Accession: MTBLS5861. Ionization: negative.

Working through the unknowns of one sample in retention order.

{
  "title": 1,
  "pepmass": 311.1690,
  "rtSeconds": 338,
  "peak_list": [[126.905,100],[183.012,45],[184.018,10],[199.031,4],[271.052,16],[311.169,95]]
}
Tentative composition C17H27O3S-. The call may need more than this one scan.

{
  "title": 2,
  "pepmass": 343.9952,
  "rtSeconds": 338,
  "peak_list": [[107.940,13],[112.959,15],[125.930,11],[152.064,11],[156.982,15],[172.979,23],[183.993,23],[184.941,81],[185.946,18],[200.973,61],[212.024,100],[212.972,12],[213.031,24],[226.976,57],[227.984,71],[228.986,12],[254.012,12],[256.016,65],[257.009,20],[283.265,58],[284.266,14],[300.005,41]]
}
Neutral losses: CO2 to 300.005. Tentative formulas, best first: C8H12NO10P2- 0.33.

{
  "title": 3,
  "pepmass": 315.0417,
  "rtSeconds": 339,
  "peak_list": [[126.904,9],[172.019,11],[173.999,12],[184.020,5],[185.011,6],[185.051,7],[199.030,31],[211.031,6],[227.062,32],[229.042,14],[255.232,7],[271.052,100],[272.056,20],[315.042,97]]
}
Neutral losses: CO2 to 271.052, C3H2O3 to 229.042. Tentative formulas, best first: C10H11N4O6S- 0.66. Top candidate: [M-H]- of C10H12N4O6S. Assuming C10H11N4O6S-: assigned ions: 271.052 C9H11N4O4S-, 227.062 C8H11N4O2S-, 211.031 C7H7N4O2S-, 185.011 C7H5O6-, 184.020 C6H6N3O2S-, 173.999 C4H4N3O3S-, 172.019 C5H6N3O2S-.

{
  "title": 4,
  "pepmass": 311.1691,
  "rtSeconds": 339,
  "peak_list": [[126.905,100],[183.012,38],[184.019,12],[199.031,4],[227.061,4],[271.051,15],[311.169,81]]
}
Tentative composition C17H27O3S-. The call may need more than this one scan.

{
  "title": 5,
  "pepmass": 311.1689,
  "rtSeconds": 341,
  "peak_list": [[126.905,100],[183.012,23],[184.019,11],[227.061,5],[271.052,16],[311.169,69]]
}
Tentative composition C17H27O3S-. The call may need more than this one scan. Some main peaks are unassigned, so the spectrum may be mixed.

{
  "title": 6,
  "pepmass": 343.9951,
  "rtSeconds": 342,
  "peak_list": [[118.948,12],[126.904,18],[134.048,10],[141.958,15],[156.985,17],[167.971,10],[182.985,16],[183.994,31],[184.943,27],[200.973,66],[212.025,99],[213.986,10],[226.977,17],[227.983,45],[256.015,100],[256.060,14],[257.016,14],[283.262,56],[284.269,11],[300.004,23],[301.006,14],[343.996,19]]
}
Neutral losses: CO2 to 300.004. Tentative formulas, best first: C8H12NO10P2- 0.28.

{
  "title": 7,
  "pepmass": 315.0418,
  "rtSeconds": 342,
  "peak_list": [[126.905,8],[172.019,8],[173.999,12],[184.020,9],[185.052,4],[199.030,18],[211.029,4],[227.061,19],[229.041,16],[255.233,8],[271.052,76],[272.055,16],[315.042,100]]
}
Neutral losses: CO2 to 271.052, C3H2O3 to 229.041. Tentative formulas, best first: C10H11N4O6S- 0.58. Top candidate: [M-H]- of C10H12N4O6S. Assuming C10H11N4O6S-: fragment formulas: 271.052 C9H11N4O4S-, 229.041 C7H9N4O3S-, 227.061 C8H11N4O2S-, 199.030 C6H7N4O2S-, 172.019 C5H6N3O2S-.

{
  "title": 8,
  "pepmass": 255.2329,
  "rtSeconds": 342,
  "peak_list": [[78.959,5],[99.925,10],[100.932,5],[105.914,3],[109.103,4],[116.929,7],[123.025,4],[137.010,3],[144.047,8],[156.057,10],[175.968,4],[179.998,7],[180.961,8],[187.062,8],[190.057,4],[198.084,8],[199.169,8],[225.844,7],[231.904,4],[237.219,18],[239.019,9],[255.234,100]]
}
Neutral losses: C4H8 to 199.169.

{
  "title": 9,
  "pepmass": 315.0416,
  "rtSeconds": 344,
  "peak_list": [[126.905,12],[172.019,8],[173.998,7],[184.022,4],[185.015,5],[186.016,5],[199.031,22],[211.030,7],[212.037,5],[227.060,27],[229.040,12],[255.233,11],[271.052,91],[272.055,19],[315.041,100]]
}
Neutral losses: CO2 to 271.052, C3H2O3 to 229.040. Tentative formulas, best first: C10H11N4O6S- 0.58. Top candidate: [M-H]- of C10H12N4O6S. Assuming C10H11N4O6S-: assigned ions: 271.052 C9H11N4O4S-, 229.040 C7H9N4O3S-, 227.060 C8H11N4O2S-, 199.031 C6H7N4O2S-, 186.016 C5H4N3O5-, 185.015 C5H5N4O2S-, 173.998 C4H4N3O3S-, 172.019 C5H6N3O2S-.

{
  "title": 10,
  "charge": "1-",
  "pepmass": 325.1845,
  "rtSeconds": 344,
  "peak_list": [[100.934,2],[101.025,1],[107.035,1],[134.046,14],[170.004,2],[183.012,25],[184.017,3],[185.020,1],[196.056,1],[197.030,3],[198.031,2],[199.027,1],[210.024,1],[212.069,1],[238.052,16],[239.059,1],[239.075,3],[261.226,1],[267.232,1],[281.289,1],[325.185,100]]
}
Likely formula C18H30O3S ([M-H]-, ion C18H29O3S-).

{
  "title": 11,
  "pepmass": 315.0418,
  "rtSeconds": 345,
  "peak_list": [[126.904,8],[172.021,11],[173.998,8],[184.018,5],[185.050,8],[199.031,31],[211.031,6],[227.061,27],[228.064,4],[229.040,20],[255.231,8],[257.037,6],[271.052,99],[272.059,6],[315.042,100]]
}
Neutral losses: CO2 to 271.052, C3H2O3 to 229.040. Tentative formulas, best first: C10H11N4O6S- 0.36.

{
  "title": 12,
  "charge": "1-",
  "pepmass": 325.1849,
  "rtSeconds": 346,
  "peak_list": [[98.963,1],[100.932,1],[107.037,3],[134.019,2],[134.047,12],[158.035,1],[183.012,25,"C8H7O3S-"],[184.019,4],[185.009,1],[186.014,2],[196.079,2],[197.027,6,"C9H9O3S-"],[199.009,1],[211.040,1],[211.178,1],[212.049,1],[212.073,3],[223.046,1],[238.051,16],[239.057,2],[239.076,1,"C12H15O3S- (loss of C6H14)"],[325.185,100,"precursor"]]
}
Likely formula C18H30O3S ([M-H]-, ion C18H29O3S-). Class: Benzene and substituted derivatives.
Structure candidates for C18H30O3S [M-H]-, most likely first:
Dodecylbenzenesulfonic acid, CCCCCCCCCCCCc1ccc(S(=O)(=O)O)cc1 0.28
2-dodecylbenzenesulfonic acid, CCCCCCCCCCCCc1ccccc1S(=O)(=O)O 0.04
none of these 0.68

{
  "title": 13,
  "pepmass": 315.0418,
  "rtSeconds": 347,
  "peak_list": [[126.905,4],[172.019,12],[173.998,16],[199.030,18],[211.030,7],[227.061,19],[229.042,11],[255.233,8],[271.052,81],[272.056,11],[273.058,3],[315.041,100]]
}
Neutral losses: CO2 to 271.052, C3H2O3 to 229.042. Tentative formulas, best first: C10H11N4O6S- 0.57. Top candidate: [M-H]- of C10H12N4O6S. Assuming C10H11N4O6S-: fragment formulas: 271.052 C9H11N4O4S-, 227.061 C8H11N4O2S-, 199.030 C6H7N4O2S-, 173.998 C4H4N3O3S-, 172.019 C5H6N3O2S-.

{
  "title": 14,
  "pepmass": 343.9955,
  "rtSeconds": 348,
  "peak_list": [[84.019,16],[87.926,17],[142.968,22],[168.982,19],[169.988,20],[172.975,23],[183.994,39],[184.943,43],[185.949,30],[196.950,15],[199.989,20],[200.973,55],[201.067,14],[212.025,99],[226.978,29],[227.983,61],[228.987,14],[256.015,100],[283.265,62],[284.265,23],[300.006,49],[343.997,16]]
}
Neutral losses: CO2 to 300.006.

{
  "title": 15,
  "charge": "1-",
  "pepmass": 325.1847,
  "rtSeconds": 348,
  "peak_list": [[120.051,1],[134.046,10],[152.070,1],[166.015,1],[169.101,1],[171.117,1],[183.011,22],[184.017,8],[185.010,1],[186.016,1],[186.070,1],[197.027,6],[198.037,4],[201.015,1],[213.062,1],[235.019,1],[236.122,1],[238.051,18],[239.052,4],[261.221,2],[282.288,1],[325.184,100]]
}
Likely formula C18H30O3S ([M-H]-, ion C18H29O3S-).

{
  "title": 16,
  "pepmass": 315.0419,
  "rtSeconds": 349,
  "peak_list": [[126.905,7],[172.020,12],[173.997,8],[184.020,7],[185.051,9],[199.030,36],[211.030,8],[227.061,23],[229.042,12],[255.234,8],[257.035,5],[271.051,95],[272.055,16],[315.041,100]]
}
Neutral losses: CO2 to 271.051, C3H2O3 to 229.042. Tentative formulas, best first: C10H11N4O6S- 0.75. Top candidate: [M-H]- of C10H12N4O6S. Assuming C10H11N4O6S-: main product ions: 271.051 C9H11N4O4S-, 257.035 C8H9N4O4S-, 227.061 C8H11N4O2S-, 199.030 C6H7N4O2S-, 185.051 C6H9N4OS-, 184.020 C6H6N3O2S-, 173.997 C4H4N3O3S-, 172.020 C5H6N3O2S-.

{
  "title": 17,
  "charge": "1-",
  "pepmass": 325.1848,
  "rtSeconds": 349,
  "peak_list": [[99.055,1],[116.927,2],[119.050,1,"C8H7O-"],[134.046,11],[160.016,1],[180.062,1],[183.012,23,"C8H7O3S-"],[184.018,10],[185.023,1],[197.029,3,"C9H9O3S-"],[198.036,4],[199.978,1],[209.121,2,"C9H21O3S-"],[211.040,1],[212.072,1],[223.026,1],[236.125,1],[238.050,14],[239.052,5],[253.073,1],[282.291,1],[325.185,100,"precursor"]]
}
Likely formula C18H30O3S ([M-H]-, ion C18H29O3S-). Class: Benzene and substituted derivatives.
Structure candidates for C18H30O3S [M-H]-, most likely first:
4-dodecan-3-ylbenzenesulfonic acid, CCCCCCCCCC(CC)c1ccc(S(=O)(=O)O)cc1 0.41
4-dodecan-2-ylbenzenesulfonic acid, CCCCCCCCCCC(C)c1ccc(S(=O)(=O)O)cc1 0.13
Dodecylbenzenesulfonic acid, CCCCCCCCCCCCc1ccc(S(=O)(=O)O)cc1 0.12
none of these 0.34

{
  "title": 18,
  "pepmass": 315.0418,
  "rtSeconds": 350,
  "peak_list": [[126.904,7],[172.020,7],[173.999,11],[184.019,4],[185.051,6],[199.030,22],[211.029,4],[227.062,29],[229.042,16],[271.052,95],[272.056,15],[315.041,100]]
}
Neutral losses: CO2 to 271.052, C3H2O3 to 229.042. Tentative formulas, best first: C10H11N4O6S- 0.62. Top candidate: [M-H]- of C10H12N4O6S. Assuming C10H11N4O6S-: fragment formulas: 271.052 C9H11N4O4S-, 227.062 C8H11N4O2S-, 199.030 C6H7N4O2S-, 184.019 C6H6N3O2S-, 173.999 C4H4N3O3S-.

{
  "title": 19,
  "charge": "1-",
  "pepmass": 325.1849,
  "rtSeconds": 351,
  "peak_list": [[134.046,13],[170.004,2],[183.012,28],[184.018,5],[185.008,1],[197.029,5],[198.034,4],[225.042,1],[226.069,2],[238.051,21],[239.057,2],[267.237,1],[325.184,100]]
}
Likely formula C18H30O3S ([M-H]-, ion C18H29O3S-).

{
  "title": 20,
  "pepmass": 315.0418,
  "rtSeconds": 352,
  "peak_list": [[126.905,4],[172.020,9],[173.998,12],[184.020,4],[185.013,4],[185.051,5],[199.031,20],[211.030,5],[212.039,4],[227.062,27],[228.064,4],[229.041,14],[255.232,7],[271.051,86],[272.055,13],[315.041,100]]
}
Neutral losses: CO2 to 271.051, C3H2O3 to 229.041. Tentative formulas, best first: C10H11N4O6S- 0.73. Top candidate: [M-H]- of C10H12N4O6S. Assuming C10H11N4O6S-: main product ions: 271.051 C9H11N4O4S-, 229.041 C7H9N4O3S-, 227.062 C8H11N4O2S-, 212.039 C9H10NO3S-, 185.051 C6H9N4OS-, 184.020 C6H6N3O2S-, 173.998 C4H4N3O3S-.

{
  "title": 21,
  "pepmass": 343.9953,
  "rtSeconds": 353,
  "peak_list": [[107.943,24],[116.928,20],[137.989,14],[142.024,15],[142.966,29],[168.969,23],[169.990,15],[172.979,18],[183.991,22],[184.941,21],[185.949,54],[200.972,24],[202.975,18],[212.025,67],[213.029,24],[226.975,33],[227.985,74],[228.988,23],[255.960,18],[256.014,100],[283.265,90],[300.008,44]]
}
Neutral losses: C2H8NO4P to 202.975.

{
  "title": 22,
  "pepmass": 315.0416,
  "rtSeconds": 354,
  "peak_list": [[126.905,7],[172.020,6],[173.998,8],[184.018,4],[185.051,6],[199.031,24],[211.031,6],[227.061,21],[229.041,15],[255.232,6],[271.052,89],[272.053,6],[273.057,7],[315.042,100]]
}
Neutral losses: CO2 to 271.052, C3H2O3 to 229.041. Tentative formulas, best first: C10H11N4O6S- 0.46.
